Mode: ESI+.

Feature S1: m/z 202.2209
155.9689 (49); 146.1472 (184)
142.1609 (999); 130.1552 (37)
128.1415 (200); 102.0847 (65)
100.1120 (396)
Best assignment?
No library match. No formula scored well. It comes off at 8.7 min.

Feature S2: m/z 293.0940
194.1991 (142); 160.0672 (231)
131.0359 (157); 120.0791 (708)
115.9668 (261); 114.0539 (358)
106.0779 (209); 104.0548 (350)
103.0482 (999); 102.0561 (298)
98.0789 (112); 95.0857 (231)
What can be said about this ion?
Tentative composition C10H17N2O8+. A better scan would help confirm this. It comes off at 8.7 min.

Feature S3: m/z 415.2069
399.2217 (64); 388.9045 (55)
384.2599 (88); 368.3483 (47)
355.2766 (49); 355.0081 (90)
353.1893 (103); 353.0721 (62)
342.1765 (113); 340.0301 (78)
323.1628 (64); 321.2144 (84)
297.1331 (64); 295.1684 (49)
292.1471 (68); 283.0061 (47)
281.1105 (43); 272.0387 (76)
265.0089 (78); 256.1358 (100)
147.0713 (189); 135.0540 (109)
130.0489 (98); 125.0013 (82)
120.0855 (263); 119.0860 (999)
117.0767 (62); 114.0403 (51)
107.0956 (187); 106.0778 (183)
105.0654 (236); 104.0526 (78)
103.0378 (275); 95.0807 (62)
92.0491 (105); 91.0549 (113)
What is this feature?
Ion C22H32NaO6+, likely [M+Na]+ of C22H32O6; structure open. Estimated probability 0.82. It comes off at 8.8 min.
Chance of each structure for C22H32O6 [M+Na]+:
CC(=O)OC1(C)C(OC(=O)C2(C)OC2C)CCC2(C)CC(=O)C(=C(C)C)CC21 (31%)
something else (69%)
Peak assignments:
342.1765 = C19H27NaO4+•
323.1628 = C21H23O3+ loss of CH9NaO3
297.1331 = C15H21O6+
295.1684 = C20H23O2+
119.0860 = C9H11+
106.0778 = C8H10+•
103.0378 = C4H7O3+
91.0549 = C7H7+

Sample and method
Source: Homo sapiens
MS platform: micrOTOF-Q II
Study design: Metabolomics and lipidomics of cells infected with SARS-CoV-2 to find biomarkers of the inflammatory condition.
Sample: method: HPLC-MS, micrOTOF-Q II
Dataset: Study on the metabolomics and lipidomics approach of cells infected by SARS-CoV-2 virus (Brazil)
